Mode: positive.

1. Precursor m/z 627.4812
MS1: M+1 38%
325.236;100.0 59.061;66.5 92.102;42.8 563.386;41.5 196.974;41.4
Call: Composition C34H68NaO8+; not identified further. This ion alone may not settle the call. Much of the strong signal is not assigned to this ion. Retention time: 1.6 min. Energy setting: 30.

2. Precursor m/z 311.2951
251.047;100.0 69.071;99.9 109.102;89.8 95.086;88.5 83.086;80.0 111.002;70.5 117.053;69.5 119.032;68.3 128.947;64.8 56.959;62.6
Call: Best ion formula, uncertain: C20H39O2+. Much of the strong signal is not assigned to this ion. The spectrum may be mixed. Retention time: 1.6 min. Energy setting: 30.

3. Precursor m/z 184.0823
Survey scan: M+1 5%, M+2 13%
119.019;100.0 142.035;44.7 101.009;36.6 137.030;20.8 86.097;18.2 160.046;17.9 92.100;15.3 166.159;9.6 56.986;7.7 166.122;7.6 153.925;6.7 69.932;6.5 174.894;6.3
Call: Reads as magnesium adduct ion (MgC7H14NO3+). Retention time: 1.6 min. Energy setting: 30.

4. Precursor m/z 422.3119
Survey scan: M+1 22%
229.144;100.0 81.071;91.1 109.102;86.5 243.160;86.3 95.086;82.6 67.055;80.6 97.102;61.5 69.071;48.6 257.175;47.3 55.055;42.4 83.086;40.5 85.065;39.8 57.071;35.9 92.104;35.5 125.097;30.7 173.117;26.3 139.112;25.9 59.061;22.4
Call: Tentative formulas, best first: C21H44NO7+ (score 0.57, explains 74%); C22H40N5O3+ (score 0.18, explains 92%). Assuming C21H44NO7+: assigned ions: 229.144 C12H21O4+, 173.117 C9H17O3+, 139.112 C9H15O+, 125.097 C8H13O+, 109.102 C8H13+, 97.102 C7H13+, 95.086 C7H11+, 85.065 C5H9O+, 83.086 C6H11+, 81.071 C6H9+, 69.071 C5H9+, 67.055 C5H7+, 57.071 C4H9+, 55.055 C4H7+. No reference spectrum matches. Retention time: 1.7 min. Energy setting: 30.

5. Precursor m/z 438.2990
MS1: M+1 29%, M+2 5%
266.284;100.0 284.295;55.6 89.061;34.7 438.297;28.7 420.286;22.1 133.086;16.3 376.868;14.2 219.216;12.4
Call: Composition C21H45NO6P+; not identified further. A better scan would help confirm this. Retention time: 1.7 min. Energy setting: 30.

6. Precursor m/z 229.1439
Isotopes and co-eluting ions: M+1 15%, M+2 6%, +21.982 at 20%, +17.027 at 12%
109.102;100.0(C8H13+) 67.055;55.7(C5H7+) 229.144;24.2(C12H21O4+ (precursor)) 54.047;13.1
Call: Best ion formula, uncertain: C12H21O4+. Retention time: 1.7 min. Energy setting: 30.

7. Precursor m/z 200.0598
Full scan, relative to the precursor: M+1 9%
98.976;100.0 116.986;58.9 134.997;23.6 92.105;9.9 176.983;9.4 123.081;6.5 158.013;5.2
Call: Reads as calcium adduct ion (CaC7H14NO3+). Retention time: 1.7 min. Energy setting: 30.

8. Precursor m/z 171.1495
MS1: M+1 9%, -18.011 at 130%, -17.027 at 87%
171.150;100.0(C9H19N2O+ (precursor)) 89.072;86.2(C3H9N2O+ (C6H10 lost)) 72.045;37.3(C3H6NO+ (C6H13N lost)) 111.081;24.5(C7H11O+ (C2H8N2 lost)) 92.103;17.3 83.086;15.2(C6H11+ (C3H8N2O lost)) 125.097;11.4(C8H13O+ (CH6N2 lost)) 111.045;9.8 97.066;8.9(C6H9O+ (C3H10N2 lost)) 107.086;8.2(C8H11+ (CH8N2O lost)) 69.071;7.8(C5H9+) 116.049;7.0 57.071;6.9(C4H9+) 66.037;6.9 80.881;6.2 56.997;6.2 80.893;6.2
Call: Tentatively 3-Cyclohexyl-1,1-dimethylurea, CN(C)C(=O)NC1CCCCC1 (C9H18N2O, [M+H]+). Retention time: 1.7 min. Energy setting: 30.
Possible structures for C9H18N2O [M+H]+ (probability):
- 3-Cyclohexyl-1,1-dimethylurea, CN(C)C(=O)NC1CCCCC1: 60%
- not listed: 40%

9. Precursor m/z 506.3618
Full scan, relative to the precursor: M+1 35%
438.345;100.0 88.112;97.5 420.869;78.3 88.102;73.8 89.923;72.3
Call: Best ion formula, uncertain: C26H53NO6P+. A better scan would help confirm this. Much of the strong signal is not assigned to this ion. Retention time: 1.7 min. Energy setting: 30.

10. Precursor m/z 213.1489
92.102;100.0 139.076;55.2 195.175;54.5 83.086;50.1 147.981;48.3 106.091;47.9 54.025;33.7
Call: Best ion formula, uncertain: C12H21O3+. A better scan would help confirm this. Much of the strong signal is not assigned to this ion. The spectrum may be mixed. Retention time: 1.7 min. Energy setting: 30.

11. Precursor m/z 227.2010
123.081;100.0(C8H11O+) 121.102;88.9(C9H13+) 95.086;88.2(C7H11+) 109.102;62.8(C8H13+) 169.085;59.0 109.065;57.1(C7H9O+) 69.071;54.8(C5H9+) 92.104;54.4 227.201;51.8(C14H27O2+ (precursor)) 149.096;49.9 175.117;46.9 55.993;44.0 85.066;39.7(C5H9O+)
Call: Best ion formula, uncertain: C14H27O2+. The spectrum may be mixed. Retention time: 1.8 min. Energy setting: 30.
Possible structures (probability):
- 9E-Dodecenyl acetate, CCC=CCCCCCCCCOC(C)=O as [M+H]+: 16%
- 7E-Dodecenyl acetate, CCCCC=CCCCCCCOC(C)=O as [M+H]+: 9%
- hydroxytetradecanoate, CCCCCCCCCCCC(O)CC(=O)O as [M+H-H2O]+: 6%
- not listed: 69%

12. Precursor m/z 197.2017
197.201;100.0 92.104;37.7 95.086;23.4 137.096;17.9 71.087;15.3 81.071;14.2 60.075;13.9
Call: Best ion formula, uncertain: C12H25N2+. A better scan would help confirm this. The spectrum may be mixed. Retention time: 1.8 min. Energy setting: 30.

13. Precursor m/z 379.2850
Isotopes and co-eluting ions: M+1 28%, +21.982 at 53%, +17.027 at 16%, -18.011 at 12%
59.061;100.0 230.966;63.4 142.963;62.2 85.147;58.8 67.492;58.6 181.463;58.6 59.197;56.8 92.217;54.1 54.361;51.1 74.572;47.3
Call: Best ion formula, uncertain: C23H39O4+. A better scan would help confirm this. Much of the strong signal is not assigned to this ion. Retention time: 1.8 min. Energy setting: 30.

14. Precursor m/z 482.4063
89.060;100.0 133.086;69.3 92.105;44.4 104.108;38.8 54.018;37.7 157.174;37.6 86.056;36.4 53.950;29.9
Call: Best ion formula, uncertain: C25H56NO7+. A better scan would help confirm this. The spectrum may be mixed. Retention time: 1.8 min. Energy setting: 30.

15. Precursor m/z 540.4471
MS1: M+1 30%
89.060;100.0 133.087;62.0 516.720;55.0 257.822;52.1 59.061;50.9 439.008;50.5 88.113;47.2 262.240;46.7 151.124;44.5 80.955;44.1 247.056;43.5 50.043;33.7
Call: Best ion formula, uncertain: C28H62NO8+. Much of the strong signal is not assigned to this ion. Retention time: 1.8 min. Energy setting: 30.

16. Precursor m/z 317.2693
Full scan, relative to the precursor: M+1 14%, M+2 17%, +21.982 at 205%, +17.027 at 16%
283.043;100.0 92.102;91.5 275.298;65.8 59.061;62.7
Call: Best ion formula, uncertain: C18H37O4+. This ion alone may not settle the call. Much of the strong signal is not assigned to this ion. Retention time: 1.8 min. Energy setting: 30.

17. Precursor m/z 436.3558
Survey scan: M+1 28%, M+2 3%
436.356;100.0(C23H51NO4P+ (precursor)) 86.097;75.6(C5H12N+) 125.000;71.0(C2H6O4P+) 184.074;46.1(C5H15NO4P+) 209.118;44.4 92.103;17.8 60.082;15.1(C3H10N+) 59.061;10.7 288.768;9.9 217.110;9.3 55.986;9.1
Call: Tentatively 2-[hydroxy(octadecoxy)phosphoryl]oxyethyl-trimethylazanium, CCCCCCCCCCCCCCCCCCOP(=O)([O-])OCC[N+](C)(C)C or a related isomer (C23H50NO4P, [M+H]+). Likely class: Organonitrogen compounds. Retention time: 1.8 min. Energy setting: 30.
Possible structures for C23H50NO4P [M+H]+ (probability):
- 2-[hydroxy(octadecoxy)phosphoryl]oxyethyl-trimethylazanium, CCCCCCCCCCCCCCCCCCOP(=O)([O-])OCC[N+](C)(C)C: 56%
- not listed: 44%

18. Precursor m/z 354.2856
103.076;100.0(C5H11O2+) 87.045;17.5(C4H7O2+) 59.050;17.4(C3H7O+) 92.101;11.4 340.328;9.1
Call: Best ion formula, uncertain: C17H40NO6+. A better scan would help confirm this. Retention time: 1.8 min. Energy setting: 30.
Possible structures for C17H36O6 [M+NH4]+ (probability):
- CCCCCCOCCOCCOCCOCCOCCOC: 14%
- not listed: 86%

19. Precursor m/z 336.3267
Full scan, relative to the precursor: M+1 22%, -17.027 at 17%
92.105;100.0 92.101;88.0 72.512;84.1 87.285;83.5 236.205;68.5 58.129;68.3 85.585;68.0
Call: Best ion formula, uncertain: C22H42NO+. A better scan would help confirm this. Much of the strong signal is not assigned to this ion. Retention time: 1.8 min. Energy setting: 30.

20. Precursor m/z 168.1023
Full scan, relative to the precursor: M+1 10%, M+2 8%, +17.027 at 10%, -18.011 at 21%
109.065;100.0(C7H9O+ (C2H5NO lost)) 126.092;87.3(C7H12NO+ (C2H2O lost)) 168.102;74.8(C9H14NO2+ (precursor)) 123.081;70.0(C8H11O+ (CH3NO lost)) 151.076;21.4(C9H11O2+ (NH3 lost)) 56.025;9.5 106.864;8.3
Call: Ion C9H14NO2+, likely [M+H]+ of C9H13NO2; structure open. Retention time: 1.8 min. Energy setting: 30.
Possible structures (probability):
- Azaspirodecanedione, O=C1CC2(CCCC2)CC(=O)N1 as [M+H]+: 48%
- p-Tolyl acetate, CC(=O)Oc1ccc(C)cc1 as [M+NH4]+: 12%
- o-Tolyl acetate, CC(=O)Oc1ccccc1C as [M+NH4]+: 4%
- not listed: 36%

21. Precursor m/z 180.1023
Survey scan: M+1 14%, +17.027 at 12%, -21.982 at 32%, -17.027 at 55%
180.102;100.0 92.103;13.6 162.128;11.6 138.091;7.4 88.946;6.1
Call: Best ion formula, uncertain: C10H14NO2+. Retention time: 1.8 min. Energy setting: 30.

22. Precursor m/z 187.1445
145.097;100.0(C6H13N2O2+ (C3H6 lost)) 60.082;32.1(C3H10N+) 187.146;18.2(C9H19N2O2+ (precursor)) 92.103;18.1 127.075;12.7 101.108;11.8(C5H13N2+ (C4H6O2 lost)) 126.004;11.0 98.979;10.9
Call: Best ion formula, uncertain: C9H19N2O2+. A better scan would help confirm this. The spectrum may be mixed. Retention time: 1.8 min. Energy setting: 30.

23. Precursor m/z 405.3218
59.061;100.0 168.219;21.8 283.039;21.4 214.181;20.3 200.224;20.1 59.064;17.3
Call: Fragments with one fitting formula: 59.061 C2H7N2+. Tentative formulas, best first: C23H41N4O2+ (score 0.09, explains 45%). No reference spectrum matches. The spectrum may be mixed. Retention time: 1.8 min. Energy setting: 30.

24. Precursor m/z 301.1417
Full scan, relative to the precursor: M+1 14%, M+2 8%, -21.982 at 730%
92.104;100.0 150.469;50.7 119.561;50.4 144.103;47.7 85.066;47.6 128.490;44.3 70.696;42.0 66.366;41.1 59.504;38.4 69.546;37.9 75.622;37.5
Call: Composition C16H22NaO4+; not identified further. This ion alone may not settle the call. Much of the strong signal is not assigned to this ion. Retention time: 1.9 min. Energy setting: 30.

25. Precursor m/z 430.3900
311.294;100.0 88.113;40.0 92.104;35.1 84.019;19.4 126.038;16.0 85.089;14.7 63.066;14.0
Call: Best ion formula, uncertain: C25H52NO4+. A better scan would help confirm this. The spectrum may be mixed. Retention time: 1.9 min. Energy setting: 30.

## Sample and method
Organism or sample type: Homo sapiens
Acquired on: Thermo Q Exactive Orbitrap
Extract: methanol
Strain: A375
Material: melanoma cells
Method: positive ion mode, C18 reversed phase
Sample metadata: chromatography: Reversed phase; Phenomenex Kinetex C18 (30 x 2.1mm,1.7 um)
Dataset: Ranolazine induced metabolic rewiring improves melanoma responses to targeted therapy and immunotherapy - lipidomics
